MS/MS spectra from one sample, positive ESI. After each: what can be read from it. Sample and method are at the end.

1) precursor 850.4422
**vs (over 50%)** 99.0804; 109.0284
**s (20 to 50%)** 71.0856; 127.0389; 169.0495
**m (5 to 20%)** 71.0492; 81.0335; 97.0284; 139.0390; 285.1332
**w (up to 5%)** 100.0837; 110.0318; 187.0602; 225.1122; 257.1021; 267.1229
Best ion formula, uncertain: C40H68NO18+. Estimated probability 0.58. Eluted at 489 s.
Peaks:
71.0492: C4H7O+
71.0856: C5H11+
81.0335: C5H5O+
97.0284: C5H5O2+
99.0804: C6H11O+
109.0284: C6H5O2+
127.0389: C6H7O3+
139.0390: C7H7O3+
169.0495: C8H9O4+
187.0602: C8H11O5+
285.1332: C14H21O6+

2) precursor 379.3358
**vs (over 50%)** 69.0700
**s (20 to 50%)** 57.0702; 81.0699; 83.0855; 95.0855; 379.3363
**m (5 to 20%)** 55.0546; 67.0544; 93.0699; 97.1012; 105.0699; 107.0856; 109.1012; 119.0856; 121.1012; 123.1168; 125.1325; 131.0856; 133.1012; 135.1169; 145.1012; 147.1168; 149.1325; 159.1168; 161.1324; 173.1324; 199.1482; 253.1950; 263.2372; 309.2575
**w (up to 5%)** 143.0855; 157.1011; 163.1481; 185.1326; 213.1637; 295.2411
Best ion formula, uncertain: C28H43+. Estimated probability 0.81. Eluted at 493 s.
Peaks:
55.0546: C4H7+
57.0702: C4H9+
67.0544: C5H7+
69.0700: C5H9+
81.0699: C6H9+
83.0855: C6H11+
93.0699: C7H9+
95.0855: C7H11+
97.1012: C7H13+
105.0699: C8H9+
107.0856: C8H11+
109.1012: C8H13+
119.0856: C9H11+
121.1012: C9H13+
123.1168: C9H15+
125.1325: C9H17+
131.0856: C10H11+
133.1012: C10H13+
135.1169: C10H15+
143.0855: C11H11+
145.1012: C11H13+
147.1168: C11H15+
149.1325: C11H17+
159.1168: C12H15+
161.1324: C12H17+
163.1481: C12H19+
173.1324: C13H17+
185.1326: C14H17+ loss of C14H26
199.1482: C15H19+ loss of C13H24
213.1637: C16H21+ loss of C12H22
253.1950: C19H25+ loss of C9H18
309.2575: C23H33+ loss of C5H10
379.3363: C28H43+ precursor

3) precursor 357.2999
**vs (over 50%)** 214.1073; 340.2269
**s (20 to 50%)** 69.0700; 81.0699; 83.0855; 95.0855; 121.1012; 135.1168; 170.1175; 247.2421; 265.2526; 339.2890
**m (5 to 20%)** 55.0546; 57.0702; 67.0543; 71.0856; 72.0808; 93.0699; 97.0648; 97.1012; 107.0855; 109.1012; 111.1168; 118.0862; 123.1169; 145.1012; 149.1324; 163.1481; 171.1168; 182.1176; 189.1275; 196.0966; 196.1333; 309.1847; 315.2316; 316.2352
The ion is C21H41O4+. Estimated probability 1.00. Eluted at 490 s.
Peaks:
55.0546: C4H7+
57.0702: C4H9+
67.0543: C5H7+
69.0700: C5H9+
71.0856: C5H11+
81.0699: C6H9+
83.0855: C6H11+
93.0699: C7H9+
95.0855: C7H11+
97.0648: C6H9O+
97.1012: C7H13+
107.0855: C8H11+
109.1012: C8H13+
111.1168: C8H15+
121.1012: C9H13+
123.1169: C9H15+
135.1168: C10H15+
145.1012: C11H13+
149.1324: C11H17+
163.1481: C12H19+ loss of C9H22O4
171.1168: C13H15+ loss of C8H26O4
189.1275: C13H17O+ loss of C8H24O3
247.2421: C18H31+ loss of C3H10O4
265.2526: C18H33O+ loss of C3H8O3
339.2890: C21H39O3+ loss of H2O

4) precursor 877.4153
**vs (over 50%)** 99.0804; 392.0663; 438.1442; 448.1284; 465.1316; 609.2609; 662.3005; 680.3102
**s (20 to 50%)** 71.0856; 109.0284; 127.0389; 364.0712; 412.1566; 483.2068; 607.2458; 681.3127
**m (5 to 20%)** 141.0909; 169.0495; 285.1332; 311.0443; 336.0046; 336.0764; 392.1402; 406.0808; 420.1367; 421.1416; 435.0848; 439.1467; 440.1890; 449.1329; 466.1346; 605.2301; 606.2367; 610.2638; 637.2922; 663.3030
Small ions: 169.0495 C8H9O4+, 141.0909 C8H13O2+, 127.0389 C6H7O3+, 109.0284 C6H5O2+, 99.0804 C6H11O+, 71.0856 C5H11+. Eluted at 488 s.

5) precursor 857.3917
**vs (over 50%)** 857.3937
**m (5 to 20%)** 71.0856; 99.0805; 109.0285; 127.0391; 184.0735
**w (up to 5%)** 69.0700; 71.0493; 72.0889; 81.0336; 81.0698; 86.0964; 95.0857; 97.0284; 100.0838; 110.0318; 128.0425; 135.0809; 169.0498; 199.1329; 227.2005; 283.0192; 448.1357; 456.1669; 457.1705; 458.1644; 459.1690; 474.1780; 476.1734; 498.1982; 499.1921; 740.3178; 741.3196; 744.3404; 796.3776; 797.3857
Small ions: 169.0498 C8H9O4+, 135.0809 C9H11O+, 127.0391 C6H7O3+, 109.0285 C6H5O2+, 99.0805 C6H11O+, 97.0284 C5H5O2+, 95.0857 C7H11+, 86.0964 C5H12N+, 81.0698 C6H9+, 81.0336 C5H5O+, 71.0856 C5H11+, 71.0493 C4H7O+, 69.0700 C5H9+. Eluted at 488 s.

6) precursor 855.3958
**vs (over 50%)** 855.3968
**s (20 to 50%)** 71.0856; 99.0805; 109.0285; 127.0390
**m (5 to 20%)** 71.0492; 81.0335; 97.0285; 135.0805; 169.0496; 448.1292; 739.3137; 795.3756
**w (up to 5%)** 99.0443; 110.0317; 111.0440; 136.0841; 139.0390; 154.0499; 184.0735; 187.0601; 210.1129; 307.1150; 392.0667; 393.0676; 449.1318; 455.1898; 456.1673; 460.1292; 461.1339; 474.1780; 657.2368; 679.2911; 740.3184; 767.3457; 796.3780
Neutral losses: C2H4O2 to 795.3756. Small ions: 169.0496 C8H9O4+, 154.0499 C7H8NO3+, 139.0390 C7H7O3+, 135.0805 C9H11O+, 127.0390 C6H7O3+, 109.0285 C6H5O2+, 99.0805 C6H11O+, 97.0285 C5H5O2+, 81.0335 C5H5O+, 71.0856 C5H11+, 71.0492 C4H7O+. Eluted at 489 s.

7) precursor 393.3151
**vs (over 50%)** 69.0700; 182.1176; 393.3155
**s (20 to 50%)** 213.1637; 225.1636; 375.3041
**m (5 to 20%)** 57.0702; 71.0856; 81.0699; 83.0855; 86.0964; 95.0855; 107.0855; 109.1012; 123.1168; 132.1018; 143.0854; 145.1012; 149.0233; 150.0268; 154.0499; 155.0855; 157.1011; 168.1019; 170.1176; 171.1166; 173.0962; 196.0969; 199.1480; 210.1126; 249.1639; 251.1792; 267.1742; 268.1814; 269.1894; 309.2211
Neutral losses: H2O to 375.3041. Small ions: 171.1166 C13H15+, 170.1176 C9H16NO2+, 157.1011 C12H13+, 155.0855 C12H11+, 154.0499 C7H8NO3+, 145.1012 C11H13+, 143.0854 C11H11+, 132.1018 C6H14NO2+, 123.1168 C9H15+, 109.1012 C8H13+, 107.0855 C8H11+, 95.0855 C7H11+, 86.0964 C5H12N+, 83.0855 C6H11+, 81.0699 C6H9+, 71.0856 C5H11+, 69.0700 C5H9+, 57.0702 C4H9+. Eluted at 489 s.

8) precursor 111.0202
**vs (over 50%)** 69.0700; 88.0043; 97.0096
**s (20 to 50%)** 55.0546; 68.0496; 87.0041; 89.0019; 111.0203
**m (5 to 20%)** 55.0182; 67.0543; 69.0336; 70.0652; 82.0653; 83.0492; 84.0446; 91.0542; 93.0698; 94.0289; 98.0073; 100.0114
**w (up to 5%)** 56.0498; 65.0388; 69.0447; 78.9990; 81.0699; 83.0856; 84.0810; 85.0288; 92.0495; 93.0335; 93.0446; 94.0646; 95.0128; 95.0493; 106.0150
Small ions: 55.0182 C3H3O+. Eluted at 492 s.

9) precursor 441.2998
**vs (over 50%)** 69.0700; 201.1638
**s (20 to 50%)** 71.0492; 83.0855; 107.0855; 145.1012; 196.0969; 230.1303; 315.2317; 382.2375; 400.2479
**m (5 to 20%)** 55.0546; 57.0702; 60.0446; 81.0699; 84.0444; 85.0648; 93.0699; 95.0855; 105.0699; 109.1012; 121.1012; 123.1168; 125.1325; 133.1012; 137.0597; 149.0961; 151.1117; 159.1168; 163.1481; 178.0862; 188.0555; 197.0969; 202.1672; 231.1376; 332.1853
Likely formula C28H40O4 ([M+H]+, ion C28H41O4+). Estimated probability 0.83. Eluted at 489 s.
Peaks:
55.0546: C4H7+
57.0702: C4H9+
69.0700: C5H9+
71.0492: C4H7O+
81.0699: C6H9+
83.0855: C6H11+
85.0648: C5H9O+
93.0699: C7H9+
95.0855: C7H11+
105.0699: C8H9+
107.0855: C8H11+
109.1012: C8H13+
121.1012: C9H13+
123.1168: C9H15+
125.1325: C9H17+
133.1012: C10H13+
137.0597: C8H9O2+
145.1012: C11H13+
149.0961: C10H13O+
151.1117: C10H15O+
159.1168: C12H15+
163.1481: C12H19+
197.0969: C14H13O+
201.1638: C15H21+
230.1303: C15H18O2+•
231.1376: C15H19O2+
315.2317: C21H31O2+ loss of C7H10O2

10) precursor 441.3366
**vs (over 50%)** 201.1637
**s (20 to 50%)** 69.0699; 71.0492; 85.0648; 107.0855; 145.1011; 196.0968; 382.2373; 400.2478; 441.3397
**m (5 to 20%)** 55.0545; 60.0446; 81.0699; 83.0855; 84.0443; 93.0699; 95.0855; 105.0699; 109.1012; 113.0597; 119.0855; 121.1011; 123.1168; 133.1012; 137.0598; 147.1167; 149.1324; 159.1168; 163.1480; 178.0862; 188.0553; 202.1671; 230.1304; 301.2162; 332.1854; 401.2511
Likely formula C29H44O3 ([M+H]+, ion C29H45O3+). A better scan would help confirm this. Estimated probability 0.76. Eluted at 489 s.
Peaks:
55.0545: C4H7+
69.0699: C5H9+
71.0492: C4H7O+
81.0699: C6H9+
83.0855: C6H11+
85.0648: C5H9O+
93.0699: C7H9+
95.0855: C7H11+
105.0699: C8H9+
107.0855: C8H11+
109.1012: C8H13+
113.0597: C6H9O2+
119.0855: C9H11+
121.1011: C9H13+
123.1168: C9H15+
133.1012: C10H13+
137.0598: C8H9O2+
145.1011: C11H13+
147.1167: C11H15+
149.1324: C11H17+
159.1168: C12H15+
163.1480: C12H19+
201.1637: C15H21+
230.1304: C15H18O2+•
301.2162: C20H29O2+ loss of C9H16O
441.3397: C29H45O3+ precursor
Ranked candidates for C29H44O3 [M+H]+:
Vatiquinone, CC(C)=CCCC(C)=CCCC(C)=CCCC(C)(O)CCC1=C(C)C(=O)C(C)=C(C)C1=O (38%)
13'-hydroxy-alpha-tocotrienol, CC(=CCCC(C)=CCCC(C)=CCCC1(C)CCc2c(C)c(O)c(C)c(C)c2O1)CO (6%)
CC(C)=CCCC(C)=CCCC(C)=CCCC1(C)CCc2c(CO)c(O)c(C)c(C)c2O1 (5%)
other (51%)

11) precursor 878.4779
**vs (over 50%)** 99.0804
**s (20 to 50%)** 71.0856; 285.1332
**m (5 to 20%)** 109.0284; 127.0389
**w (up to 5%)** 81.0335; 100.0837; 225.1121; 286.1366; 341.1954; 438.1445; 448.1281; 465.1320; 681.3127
Best ion formula, uncertain: C42H72NO18+. Estimated probability 0.57. Eluted at 494 s.
Peaks:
71.0856: C5H11+
99.0804: C6H11O+
109.0284: C6H5O2+
127.0389: C6H7O3+
285.1332: C14H21O6+

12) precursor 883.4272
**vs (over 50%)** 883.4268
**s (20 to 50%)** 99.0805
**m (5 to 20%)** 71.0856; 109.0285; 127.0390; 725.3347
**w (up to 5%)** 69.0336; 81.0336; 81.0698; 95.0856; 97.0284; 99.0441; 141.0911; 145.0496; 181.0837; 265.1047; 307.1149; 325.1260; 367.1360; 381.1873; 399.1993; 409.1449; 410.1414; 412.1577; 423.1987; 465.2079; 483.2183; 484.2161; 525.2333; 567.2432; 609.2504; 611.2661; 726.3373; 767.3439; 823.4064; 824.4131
Likely formula C42H68O18 ([M+Na]+, ion C42H68NaO18+). A better scan would help confirm this. Estimated probability 0.72. Eluted at 492 s.
Peaks:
69.0336: C4H5O+
71.0856: C5H11+
81.0336: C5H5O+
81.0698: C6H9+
95.0856: C7H11+
97.0284: C5H5O2+
99.0441: C5H7O2+
99.0805: C6H11O+
109.0285: C6H5O2+
127.0390: C6H7O3+
141.0911: C8H13O2+
145.0496: C6H9O4+
181.0837: C8H14NaO3+
265.1047: C12H18NaO5+
307.1149: C14H20NaO6+
325.1260: C14H22NaO7+
367.1360: C16H24NaO8+
381.1873: C18H30NaO7+
399.1993: C18H32NaO8+
409.1449: C27H21O4+
423.1987: C20H32NaO8+
465.2079: C31H29O4+
483.2183: C31H31O5+
525.2333: C26H37O11+
609.2504: C28H42NaO13+
611.2661: C28H44NaO13+
725.3347: C34H54NaO15+ loss of C8H14O3
767.3439: C36H56NaO16+ loss of C6H12O2
823.4064: C40H64NaO16+ loss of C2H4O2
883.4268: C42H68NaO18+ precursor

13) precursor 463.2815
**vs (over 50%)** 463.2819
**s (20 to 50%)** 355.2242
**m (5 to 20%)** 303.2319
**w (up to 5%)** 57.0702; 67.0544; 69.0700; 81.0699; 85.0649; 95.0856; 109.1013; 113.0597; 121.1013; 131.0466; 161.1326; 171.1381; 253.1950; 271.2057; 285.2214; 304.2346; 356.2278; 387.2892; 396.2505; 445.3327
Likely formula C28H40O4 ([M+Na]+, ion C28H40NaO4+). Estimated probability 0.80. Eluted at 491 s.
Peaks:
161.1326: C12H17+
171.1381: C10H19O2+
253.1950: C19H25+
271.2057: C19H27O+ loss of C9H13NaO3
285.2214: C20H29O+ loss of C8H11NaO3
303.2319: C20H31O2+ loss of C8H9NaO2
355.2242: C21H32NaO3+ loss of C7H8O
463.2819: C28H40NaO4+ precursor
Ranked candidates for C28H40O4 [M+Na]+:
Jiangxienone, CC(C)C(C)C=CC(C)C1CCC2C(=CC(=O)OC3(C)CCC=CC3=O)C(=O)CCC21C (43%)
other (57%)

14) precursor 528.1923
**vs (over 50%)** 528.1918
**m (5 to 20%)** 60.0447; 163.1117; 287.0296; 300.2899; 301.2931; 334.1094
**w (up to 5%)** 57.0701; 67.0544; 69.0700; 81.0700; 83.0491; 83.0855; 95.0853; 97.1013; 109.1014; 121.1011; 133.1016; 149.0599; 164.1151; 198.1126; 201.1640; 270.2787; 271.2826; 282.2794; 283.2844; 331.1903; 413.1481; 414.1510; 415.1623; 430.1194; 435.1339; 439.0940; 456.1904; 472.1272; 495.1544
[M+Na]+ of C29H24FN7O; best candidate, uncertain: Adavivint, CC(C)CC(=O)Nc1cncc(-c2ccc3[nH]nc(-c4nc5c(-c6cccc(F)c6)cncc5[nH]4)c3c2)c1. A better scan would help confirm this. Estimated probability 0.52. Eluted at 489 s.
Peaks:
57.0701: C4H9+
60.0447: C2H6NO+
67.0544: C5H7+
69.0700: C5H9+
81.0700: C6H9+
83.0491: C5H7O+
83.0855: C6H11+
95.0853: C7H11+
97.1013: C7H13+
109.1014: C8H13+
121.1011: C9H13+
163.1117: C11H15O+
413.1481: C24H18N6Na+ loss of C5H6FNO
430.1194: C23H14FN7Na+ loss of C6H10O
528.1918: C29H24FN7NaO+ precursor
Ranked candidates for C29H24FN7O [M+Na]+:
Adavivint, CC(C)CC(=O)Nc1cncc(-c2ccc3[nH]nc(-c4nc5c(-c6cccc(F)c6)cncc5[nH]4)c3c2)c1 (52%)
other (48%)

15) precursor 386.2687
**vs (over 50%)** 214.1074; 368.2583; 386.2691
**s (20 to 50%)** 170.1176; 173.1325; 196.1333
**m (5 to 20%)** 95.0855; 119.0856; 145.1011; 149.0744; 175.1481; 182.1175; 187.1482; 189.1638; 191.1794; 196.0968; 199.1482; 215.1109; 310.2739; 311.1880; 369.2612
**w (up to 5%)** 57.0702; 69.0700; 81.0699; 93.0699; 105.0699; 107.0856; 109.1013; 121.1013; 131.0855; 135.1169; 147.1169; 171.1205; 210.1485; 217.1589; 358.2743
Likely formula C24H35NO3 ([M+H]+, ion C24H36NO3+). Estimated probability 0.91. Eluted at 488 s.
Peaks:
95.0855: C7H11+
119.0856: C9H11+
121.1013: C9H13+
135.1169: C10H15+
145.1011: C11H13+
147.1169: C11H15+
170.1176: C9H16NO2+
173.1325: C13H17+
175.1481: C13H19+
182.1175: C10H16NO2+
187.1482: C14H19+ loss of C10H17NO3
189.1638: C14H21+ loss of C10H15NO3
191.1794: C14H23+ loss of C10H13NO3
196.0968: C10H14NO3+ loss of C14H22
196.1333: C11H18NO2+ loss of C13H18O
199.1482: C15H19+ loss of C9H17NO3
217.1589: C15H21O+ loss of C9H15NO2
358.2743: C23H36NO2+ loss of CO
368.2583: C24H34NO2+ loss of H2O
386.2691: C24H36NO3+ precursor

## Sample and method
Sample origin: Alternaria
Instrument: Q Exactive
Preparation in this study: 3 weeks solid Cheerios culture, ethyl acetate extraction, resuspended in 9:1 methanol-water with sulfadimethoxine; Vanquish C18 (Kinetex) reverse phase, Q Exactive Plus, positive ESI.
Time: 3 weeks
Material: fungal culture extract
Method: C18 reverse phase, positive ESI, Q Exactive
Extract: ethyl acetate
Data set: Chemical and Genetic Fungal Diversity
Tags: LCMS, ALTERNARIA
